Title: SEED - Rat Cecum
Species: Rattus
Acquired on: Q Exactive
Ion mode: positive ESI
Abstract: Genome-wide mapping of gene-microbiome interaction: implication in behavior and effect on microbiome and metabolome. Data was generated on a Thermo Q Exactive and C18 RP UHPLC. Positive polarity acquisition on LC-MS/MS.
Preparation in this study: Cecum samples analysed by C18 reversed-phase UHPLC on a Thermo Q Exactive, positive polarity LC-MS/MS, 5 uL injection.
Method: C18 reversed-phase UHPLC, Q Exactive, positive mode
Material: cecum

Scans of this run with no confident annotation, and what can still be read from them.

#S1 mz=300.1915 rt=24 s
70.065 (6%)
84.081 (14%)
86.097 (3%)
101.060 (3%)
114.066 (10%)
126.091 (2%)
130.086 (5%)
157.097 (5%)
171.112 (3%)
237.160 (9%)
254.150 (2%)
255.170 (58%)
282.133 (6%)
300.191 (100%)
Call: Ion formula probably C14H26N3O4+. This ion alone may not settle the call. (p = 0.79).
Annotated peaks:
- 300.191 C14H26N3O4+ (precursor)
- 255.170 C13H23N2O3+
- 254.150 C12H20N3O3+
- 237.160 C13H21N2O2+
- 171.112 C8H15N2O2+
- 157.097 C7H13N2O2+
- 130.086 C6H12NO2+
- 126.091 C7H12NO+
- 114.066 C4H8N3O+
- 101.060 C5H9O2+
- 86.097 C5H12N+
- 84.081 C5H10N+
- 70.065 C4H8N+

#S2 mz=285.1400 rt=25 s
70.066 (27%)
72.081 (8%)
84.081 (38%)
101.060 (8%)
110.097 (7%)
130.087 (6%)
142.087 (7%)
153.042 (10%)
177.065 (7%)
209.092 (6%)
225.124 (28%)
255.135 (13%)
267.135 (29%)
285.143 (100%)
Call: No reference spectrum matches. No confident formula. By mass alone: 110.097 C7H12N+, 84.081 C5H10N+, 72.081 C4H10N+, 70.066 C4H8N+. Often a marker: 84.081 (lysine or pipecolate immonium), 70.066 (proline immonium); isomers are possible.

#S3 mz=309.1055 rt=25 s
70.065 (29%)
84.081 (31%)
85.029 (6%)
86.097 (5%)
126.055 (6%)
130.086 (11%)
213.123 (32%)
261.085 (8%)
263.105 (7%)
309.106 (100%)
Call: Ion formula probably C12H18N2NaO6+. This ion alone may not settle the call. (p = 0.81).
Annotated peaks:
- 309.106 C12H18N2NaO6+ (precursor)
- 261.085 C11H14N2NaO4+
- 213.123 C10H17N2O3+
- 130.086 C6H12NO2+
- 126.055 C6H8NO2+
- 86.097 C5H12N+
- 85.029 C4H5O2+
- 84.081 C5H10N+
- 70.065 C4H8N+

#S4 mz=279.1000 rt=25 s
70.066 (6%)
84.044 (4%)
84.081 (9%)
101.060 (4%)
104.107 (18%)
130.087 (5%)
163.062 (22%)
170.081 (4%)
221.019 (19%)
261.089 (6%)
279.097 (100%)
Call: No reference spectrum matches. No confident formula. Mass differences fit H2O to 261.089. By mass alone: 170.081 C8H12NO3+, 104.107 C5H14NO+, 101.060 C5H9O2+, 84.081 C5H10N+, 84.044 C4H6NO+, 70.066 C4H8N+. Often a marker: 104.107 (choline), 84.081 (lysine or pipecolate immonium), 84.044 (glutamate or glutamine fragment); isomers are possible.

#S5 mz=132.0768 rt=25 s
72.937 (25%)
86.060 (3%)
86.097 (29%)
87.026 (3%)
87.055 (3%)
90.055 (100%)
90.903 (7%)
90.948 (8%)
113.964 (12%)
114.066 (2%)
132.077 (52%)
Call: [M+H]+ of C4H9N3O2, probably Creatine, CN(CC(=O)O)C(=N)N. Class: Carboxylic acids and derivatives. (p = 0.87).
Annotated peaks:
- 132.077 C4H10N3O2+ (precursor)
- 90.055 C3H8NO2+
Chance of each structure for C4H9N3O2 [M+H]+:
- Creatine, CN(CC(=O)O)C(=N)N: 0.87
- something else: 0.13

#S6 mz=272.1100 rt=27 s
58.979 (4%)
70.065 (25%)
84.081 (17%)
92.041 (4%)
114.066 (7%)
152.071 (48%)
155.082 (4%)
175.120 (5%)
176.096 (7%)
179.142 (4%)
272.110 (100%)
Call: Ion formula probably C10H19NNaO6+. This ion alone may not settle the call. (p = 0.69).
Annotated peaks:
- 272.110 C10H19NNaO6+ (precursor)
- 152.071 C8H10NO2+
- 84.081 C5H10N+
- 70.065 C4H8N+

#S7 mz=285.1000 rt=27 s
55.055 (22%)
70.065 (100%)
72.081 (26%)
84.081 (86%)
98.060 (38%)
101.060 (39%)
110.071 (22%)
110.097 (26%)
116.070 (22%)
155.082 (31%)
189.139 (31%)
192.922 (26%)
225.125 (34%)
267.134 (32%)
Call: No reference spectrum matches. Candidate ion formulas, none certain: C13H18ClN2O3+ (score 0.19, explains 63%); C12H18N2O4P+ (score 0.10, explains 63%). By mass alone: 155.082 C7H11N2O2+, 116.070 C5H10NO2+, 110.097 C7H12N+, 110.071 C5H8N3+, 101.060 C5H9O2+, 98.060 C5H8NO+, 84.081 C5H10N+, 72.081 C4H10N+, 70.065 C4H8N+, 55.055 C4H7+. Often a marker: 110.071 (histidine immonium), 84.081 (lysine or pipecolate immonium), 70.065 (proline immonium); isomers are possible.

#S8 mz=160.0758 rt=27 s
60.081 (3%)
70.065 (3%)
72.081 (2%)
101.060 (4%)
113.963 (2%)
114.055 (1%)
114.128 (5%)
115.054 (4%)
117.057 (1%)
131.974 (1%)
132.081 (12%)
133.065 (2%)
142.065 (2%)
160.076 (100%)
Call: Ion C10H10NO+, likely [M+H]+ of C10H9NO; structure open. (p = 0.81).
Annotated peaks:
- 160.076 C10H10NO+ (precursor)
- 142.065 C10H8N+
- 133.065 C9H9O+
- 132.081 C9H10N+
- 115.054 C9H7+
